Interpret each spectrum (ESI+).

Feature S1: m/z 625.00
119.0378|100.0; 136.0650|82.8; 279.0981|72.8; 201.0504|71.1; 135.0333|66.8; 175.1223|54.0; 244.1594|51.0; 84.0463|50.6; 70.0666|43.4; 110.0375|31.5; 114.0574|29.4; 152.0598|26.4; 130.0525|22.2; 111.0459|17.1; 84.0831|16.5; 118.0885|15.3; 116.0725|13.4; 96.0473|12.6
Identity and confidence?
Likely inorganic or metal-containing ion. This scan alone may not settle the call. tR 0.6 min.

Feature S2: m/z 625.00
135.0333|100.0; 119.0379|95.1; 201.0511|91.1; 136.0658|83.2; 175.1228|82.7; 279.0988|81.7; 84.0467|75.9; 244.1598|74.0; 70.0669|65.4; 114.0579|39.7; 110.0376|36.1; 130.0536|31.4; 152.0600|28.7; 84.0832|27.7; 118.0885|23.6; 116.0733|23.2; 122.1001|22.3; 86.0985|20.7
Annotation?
Likely inorganic or metal-containing ion. This scan alone may not settle the call. tR 0.7 min.

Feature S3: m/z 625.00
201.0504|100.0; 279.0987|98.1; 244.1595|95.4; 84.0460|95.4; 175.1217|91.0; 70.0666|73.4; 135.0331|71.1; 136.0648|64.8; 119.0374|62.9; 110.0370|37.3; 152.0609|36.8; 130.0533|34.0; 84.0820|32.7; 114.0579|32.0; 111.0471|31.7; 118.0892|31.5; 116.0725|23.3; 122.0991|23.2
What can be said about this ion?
Likely inorganic or metal-containing ion. This scan alone may not settle the call. tR 0.7 min.

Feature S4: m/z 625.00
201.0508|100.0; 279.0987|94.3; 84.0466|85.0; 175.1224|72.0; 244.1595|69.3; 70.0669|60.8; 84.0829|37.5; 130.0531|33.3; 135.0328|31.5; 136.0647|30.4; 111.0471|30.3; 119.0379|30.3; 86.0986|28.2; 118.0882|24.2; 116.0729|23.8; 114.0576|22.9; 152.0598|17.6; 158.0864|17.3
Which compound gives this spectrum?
Likely inorganic or metal-containing ion. This scan alone may not settle the call. tR 0.7 min.

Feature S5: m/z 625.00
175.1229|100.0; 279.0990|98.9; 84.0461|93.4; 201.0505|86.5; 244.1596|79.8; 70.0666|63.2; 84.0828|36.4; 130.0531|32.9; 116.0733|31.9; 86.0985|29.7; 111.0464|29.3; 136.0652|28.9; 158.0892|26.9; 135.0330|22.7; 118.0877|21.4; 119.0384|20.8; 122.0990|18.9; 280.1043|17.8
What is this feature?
Likely inorganic or metal-containing ion. This scan alone may not settle the call. tR 0.7 min.

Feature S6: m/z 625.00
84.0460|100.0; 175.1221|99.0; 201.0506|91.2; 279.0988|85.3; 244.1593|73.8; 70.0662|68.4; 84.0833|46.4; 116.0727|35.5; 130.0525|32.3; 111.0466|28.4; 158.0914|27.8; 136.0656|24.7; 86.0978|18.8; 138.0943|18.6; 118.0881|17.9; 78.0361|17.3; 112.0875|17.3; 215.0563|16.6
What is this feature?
Likely inorganic or metal-containing ion. This scan alone may not settle the call. tR 0.7 min.

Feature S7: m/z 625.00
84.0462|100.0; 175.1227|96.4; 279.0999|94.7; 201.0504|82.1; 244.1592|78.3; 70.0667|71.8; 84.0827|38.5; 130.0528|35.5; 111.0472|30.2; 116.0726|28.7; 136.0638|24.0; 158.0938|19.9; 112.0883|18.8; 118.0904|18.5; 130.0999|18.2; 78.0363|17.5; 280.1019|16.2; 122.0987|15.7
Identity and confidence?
Likely inorganic or metal-containing ion. This scan alone may not settle the call. tR 0.7 min.

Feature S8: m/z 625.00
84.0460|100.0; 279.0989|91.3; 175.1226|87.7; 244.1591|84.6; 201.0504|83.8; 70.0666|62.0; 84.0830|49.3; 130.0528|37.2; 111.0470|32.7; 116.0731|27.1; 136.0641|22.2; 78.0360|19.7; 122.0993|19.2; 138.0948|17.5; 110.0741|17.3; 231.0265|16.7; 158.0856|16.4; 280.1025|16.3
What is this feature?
Likely inorganic or metal-containing ion. This scan alone may not settle the call. tR 0.7 min.

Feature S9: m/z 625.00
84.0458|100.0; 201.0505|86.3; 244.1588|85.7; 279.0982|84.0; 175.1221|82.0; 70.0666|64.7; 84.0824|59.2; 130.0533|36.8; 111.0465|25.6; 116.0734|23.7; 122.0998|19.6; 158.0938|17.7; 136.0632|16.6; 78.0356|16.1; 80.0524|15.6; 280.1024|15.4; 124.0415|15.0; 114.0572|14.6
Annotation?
Likely inorganic or metal-containing ion. This scan alone may not settle the call. tR 0.7 min.

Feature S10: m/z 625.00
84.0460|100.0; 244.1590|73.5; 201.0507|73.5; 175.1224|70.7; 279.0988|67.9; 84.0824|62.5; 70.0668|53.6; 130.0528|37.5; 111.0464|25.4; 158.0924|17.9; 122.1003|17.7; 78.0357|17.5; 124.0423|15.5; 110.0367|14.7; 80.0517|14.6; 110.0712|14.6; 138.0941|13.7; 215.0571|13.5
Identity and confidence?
Likely inorganic or metal-containing ion. This scan alone may not settle the call. tR 0.7 min.

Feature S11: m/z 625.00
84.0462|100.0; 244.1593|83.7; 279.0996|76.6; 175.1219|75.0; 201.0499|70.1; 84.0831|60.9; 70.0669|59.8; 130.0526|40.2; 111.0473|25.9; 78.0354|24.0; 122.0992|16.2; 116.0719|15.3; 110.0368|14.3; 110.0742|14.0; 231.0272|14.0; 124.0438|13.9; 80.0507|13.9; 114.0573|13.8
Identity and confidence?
Likely inorganic or metal-containing ion. This scan alone may not settle the call. tR 0.7 min.

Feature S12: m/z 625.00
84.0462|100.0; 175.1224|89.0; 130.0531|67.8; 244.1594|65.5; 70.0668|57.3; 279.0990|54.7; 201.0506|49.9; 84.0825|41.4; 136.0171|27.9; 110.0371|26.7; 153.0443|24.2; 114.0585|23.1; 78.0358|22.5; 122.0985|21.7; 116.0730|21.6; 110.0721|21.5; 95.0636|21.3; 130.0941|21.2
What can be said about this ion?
Likely inorganic or metal-containing ion. This scan alone may not settle the call. tR 0.7 min.

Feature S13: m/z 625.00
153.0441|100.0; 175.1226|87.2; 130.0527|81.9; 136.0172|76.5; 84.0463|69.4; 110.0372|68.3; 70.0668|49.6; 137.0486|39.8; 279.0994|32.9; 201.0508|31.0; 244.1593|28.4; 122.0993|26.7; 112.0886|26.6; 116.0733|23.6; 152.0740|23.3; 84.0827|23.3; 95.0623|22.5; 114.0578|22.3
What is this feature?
Likely inorganic or metal-containing ion. This scan alone may not settle the call. tR 0.7 min.

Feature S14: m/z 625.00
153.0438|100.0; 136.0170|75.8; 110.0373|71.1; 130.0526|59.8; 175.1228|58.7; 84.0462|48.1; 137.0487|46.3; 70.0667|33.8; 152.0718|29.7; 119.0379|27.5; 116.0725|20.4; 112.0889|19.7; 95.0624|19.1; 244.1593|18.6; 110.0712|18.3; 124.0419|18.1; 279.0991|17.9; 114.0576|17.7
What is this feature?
Likely inorganic or metal-containing ion. This scan alone may not settle the call. tR 0.7 min.

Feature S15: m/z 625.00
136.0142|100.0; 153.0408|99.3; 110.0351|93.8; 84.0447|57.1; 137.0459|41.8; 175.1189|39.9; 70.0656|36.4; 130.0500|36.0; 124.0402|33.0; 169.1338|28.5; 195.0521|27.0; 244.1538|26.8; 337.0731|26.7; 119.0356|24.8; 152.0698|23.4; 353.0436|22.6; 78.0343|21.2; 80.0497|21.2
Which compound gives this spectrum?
Likely inorganic or metal-containing ion. This scan alone may not settle the call. tR 0.7 min.

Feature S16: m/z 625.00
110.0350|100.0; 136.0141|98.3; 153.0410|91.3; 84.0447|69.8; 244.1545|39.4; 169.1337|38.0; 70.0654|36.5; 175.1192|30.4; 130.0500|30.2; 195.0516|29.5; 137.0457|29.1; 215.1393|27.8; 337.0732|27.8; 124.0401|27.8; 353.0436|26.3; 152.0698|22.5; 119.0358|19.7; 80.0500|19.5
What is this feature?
Likely inorganic or metal-containing ion. This scan alone may not settle the call. tR 0.7 min.

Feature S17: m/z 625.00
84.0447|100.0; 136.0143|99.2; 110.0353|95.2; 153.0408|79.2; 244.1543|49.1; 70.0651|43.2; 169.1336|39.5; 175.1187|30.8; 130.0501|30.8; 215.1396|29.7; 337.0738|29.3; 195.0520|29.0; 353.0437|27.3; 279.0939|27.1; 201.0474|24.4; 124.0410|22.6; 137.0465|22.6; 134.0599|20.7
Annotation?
Likely inorganic or metal-containing ion. This scan alone may not settle the call. tR 0.7 min.

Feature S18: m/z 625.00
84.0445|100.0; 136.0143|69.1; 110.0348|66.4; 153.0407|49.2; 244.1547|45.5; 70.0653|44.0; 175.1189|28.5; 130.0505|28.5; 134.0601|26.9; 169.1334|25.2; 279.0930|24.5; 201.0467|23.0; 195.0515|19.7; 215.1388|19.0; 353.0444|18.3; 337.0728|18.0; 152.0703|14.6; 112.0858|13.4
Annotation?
Likely inorganic or metal-containing ion. This scan alone may not settle the call. tR 0.7 min.

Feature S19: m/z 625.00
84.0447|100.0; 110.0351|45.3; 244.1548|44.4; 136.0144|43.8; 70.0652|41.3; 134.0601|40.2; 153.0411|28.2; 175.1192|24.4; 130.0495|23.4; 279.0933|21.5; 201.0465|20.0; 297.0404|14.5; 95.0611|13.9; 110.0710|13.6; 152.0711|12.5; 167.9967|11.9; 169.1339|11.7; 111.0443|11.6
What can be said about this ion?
Likely inorganic or metal-containing ion. This scan alone may not settle the call. tR 0.7 min.

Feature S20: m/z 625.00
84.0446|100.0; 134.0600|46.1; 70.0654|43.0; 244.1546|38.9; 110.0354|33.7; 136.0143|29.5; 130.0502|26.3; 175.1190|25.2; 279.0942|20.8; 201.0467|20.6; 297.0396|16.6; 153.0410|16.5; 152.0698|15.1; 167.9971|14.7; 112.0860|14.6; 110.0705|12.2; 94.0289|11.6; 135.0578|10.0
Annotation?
Likely inorganic or metal-containing ion. This scan alone may not settle the call. tR 0.7 min.

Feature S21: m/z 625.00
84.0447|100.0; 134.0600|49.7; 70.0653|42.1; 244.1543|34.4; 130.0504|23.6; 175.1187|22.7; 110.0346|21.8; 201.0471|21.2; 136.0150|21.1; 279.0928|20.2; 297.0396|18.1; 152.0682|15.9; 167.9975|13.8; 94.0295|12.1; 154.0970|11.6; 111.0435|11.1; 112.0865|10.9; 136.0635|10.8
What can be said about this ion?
Likely inorganic or metal-containing ion. This scan alone may not settle the call. tR 0.7 min.

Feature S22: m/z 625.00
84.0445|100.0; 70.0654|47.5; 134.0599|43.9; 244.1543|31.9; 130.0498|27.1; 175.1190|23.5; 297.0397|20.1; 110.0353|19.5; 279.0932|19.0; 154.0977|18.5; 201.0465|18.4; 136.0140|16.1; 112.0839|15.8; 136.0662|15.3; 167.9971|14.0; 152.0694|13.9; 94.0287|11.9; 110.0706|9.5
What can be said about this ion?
Likely inorganic or metal-containing ion. This scan alone may not settle the call. tR 0.7 min.

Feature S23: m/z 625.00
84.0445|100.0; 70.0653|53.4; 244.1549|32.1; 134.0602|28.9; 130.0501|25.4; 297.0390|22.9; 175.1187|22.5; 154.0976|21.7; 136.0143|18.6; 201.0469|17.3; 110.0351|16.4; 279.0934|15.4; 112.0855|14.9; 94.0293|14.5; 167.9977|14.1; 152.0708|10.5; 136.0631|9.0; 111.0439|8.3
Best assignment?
Likely inorganic or metal-containing ion. This scan alone may not settle the call. tR 0.7 min.

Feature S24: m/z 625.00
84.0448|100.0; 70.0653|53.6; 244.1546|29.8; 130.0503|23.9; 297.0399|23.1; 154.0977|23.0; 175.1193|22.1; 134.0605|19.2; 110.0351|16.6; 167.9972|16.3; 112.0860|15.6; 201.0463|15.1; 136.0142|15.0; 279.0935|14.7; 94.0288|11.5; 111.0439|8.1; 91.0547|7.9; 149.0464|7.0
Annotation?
Likely inorganic or metal-containing ion. This scan alone may not settle the call. tR 0.7 min.

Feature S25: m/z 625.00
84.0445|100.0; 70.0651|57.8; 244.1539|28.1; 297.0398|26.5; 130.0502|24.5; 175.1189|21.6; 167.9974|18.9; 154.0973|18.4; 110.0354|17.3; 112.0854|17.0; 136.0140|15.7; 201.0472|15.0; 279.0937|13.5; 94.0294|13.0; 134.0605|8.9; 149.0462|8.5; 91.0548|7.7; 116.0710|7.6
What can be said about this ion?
Likely inorganic or metal-containing ion. This scan alone may not settle the call. tR 0.8 min.

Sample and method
Source given for the study: cover crops
Preparation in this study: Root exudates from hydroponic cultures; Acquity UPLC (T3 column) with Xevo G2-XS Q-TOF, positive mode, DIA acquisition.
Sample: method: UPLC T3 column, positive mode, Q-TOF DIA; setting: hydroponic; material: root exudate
Dataset: CoverCrop RootExudates LCMS/MS DIA
